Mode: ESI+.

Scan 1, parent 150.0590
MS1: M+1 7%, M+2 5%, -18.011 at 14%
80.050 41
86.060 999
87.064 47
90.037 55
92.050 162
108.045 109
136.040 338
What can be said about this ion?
Tentative composition C5H12NO2S+. The call may need more than this one scan. Observed at 4.4 min. Collision energy 20.

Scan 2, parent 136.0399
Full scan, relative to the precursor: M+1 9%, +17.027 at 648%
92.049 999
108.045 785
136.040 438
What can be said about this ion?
Precursor loses CO to 108.045, CO2 to 92.049. Composition C7H6NO2+; not identified further. Another ion of the same compound would help confirm this. Observed at 4.4 min. Collision energy 20.

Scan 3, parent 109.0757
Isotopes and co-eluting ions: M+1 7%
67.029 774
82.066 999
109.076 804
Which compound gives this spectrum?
Precursor loses HCN to 82.066, C3H6 to 67.029. Ion C6H9N2+, likely [M+H]+ of C6H8N2; structure open. Observed at 4.2 min. Collision energy 20.
Possible structures for C6H8N2 [M+H]+ (probability): 2,5-dimethylpyrazine, Cc1cnc(C)cn1: 0.05; 4,6-dimethyl-1H-pyrimidine, CC1=C=C(C)NC=N1: 0.04; 2,3,4,5-tetrahydropyridine-6-carbonitrile, N#CC1=NCCCC1: 0.04; none of these: 0.87

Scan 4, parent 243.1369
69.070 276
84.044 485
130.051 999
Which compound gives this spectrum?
Ion C11H19N2O4+, likely [M+H]+ of C11H18N2O4; structure open. Class: Carboxylic acids and derivatives. A better scan would help confirm this. Observed at 4.1 min. Collision energy 20.
Possible structures for C11H18N2O4 [M+H]+ (probability): Pyroglutamylleucine, CC(C)CC(NC(=O)C1CCC(=O)N1)C(=O)O: 0.21; none of these: 0.79

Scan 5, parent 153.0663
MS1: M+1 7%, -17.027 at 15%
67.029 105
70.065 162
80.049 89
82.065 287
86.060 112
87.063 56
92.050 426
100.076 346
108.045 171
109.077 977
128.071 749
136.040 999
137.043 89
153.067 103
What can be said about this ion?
Precursor loses NH3 to 136.040, CO2 to 109.077, CH3NO to 108.045. [M+H]+ of C7H8N2O2; best candidate, uncertain: N1-Methyl-4-pyridone-3-carboxamide, Cn1ccc(=O)c(C(N)=O)c1. Class: Pyridines and derivatives. Observed at 4.4 min. Collision energy 20.
Possible structures for C7H8N2O2 [M+H]+ (probability): N1-Methyl-4-pyridone-3-carboxamide, Cn1ccc(=O)c(C(N)=O)c1: 0.69; 3,4-Diaminobenzoic acid, Nc1ccc(C(=O)O)cc1N: 0.04; none of these: 0.27

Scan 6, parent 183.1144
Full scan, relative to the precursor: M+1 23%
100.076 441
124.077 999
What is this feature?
Composition C9H15N2O2+; not identified further. A better scan would help confirm this. Observed at 4.4 min. Collision energy 20.
Possible structures for C9H14N2O2 [M+H]+ (probability): CC(=O)NCCCN1CC=CC1=O (in silico): 0.12; none of these: 0.88

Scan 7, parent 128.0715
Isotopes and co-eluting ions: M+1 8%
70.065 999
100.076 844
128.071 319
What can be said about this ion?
Precursor loses CO to 100.076. Composition C6H10NO2+; not identified further. May be an in-source fragment. Observed at 4.3 min. Collision energy 20.

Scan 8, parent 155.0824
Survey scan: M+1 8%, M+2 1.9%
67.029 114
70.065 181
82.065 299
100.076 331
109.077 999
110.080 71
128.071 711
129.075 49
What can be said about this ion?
Precursor loses HCN to 128.071, CH2O2 to 109.077. Likely 1-(cyanomethyl)pyrrolidine-2-carboxylic acid, N#CCN1CCCC1C(=O)O (C7H10N2O2, [M+H]+). Class: Carboxylic acids and derivatives. Observed at 4.3 min. Collision energy 20.
Possible structures for C7H10N2O2 [M+H]+ (probability): 1-(cyanomethyl)pyrrolidine-2-carboxylic acid, N#CCN1CCCC1C(=O)O: 0.72; none of these: 0.28

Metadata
Species: Homo sapiens
Instrument: Bruker Impact II QqTOF
Study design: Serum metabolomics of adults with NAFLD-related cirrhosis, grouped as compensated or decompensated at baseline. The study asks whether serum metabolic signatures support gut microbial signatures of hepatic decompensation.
Material: serum
Clinical group: decompensated NAFLD-related cirrhosis
Method: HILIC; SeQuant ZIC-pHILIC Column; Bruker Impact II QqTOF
This injection: chromatography: HILIC; SeQuant ZIC-pHILIC Column
Study: Cirrhosis-related metabolomics study
Accession: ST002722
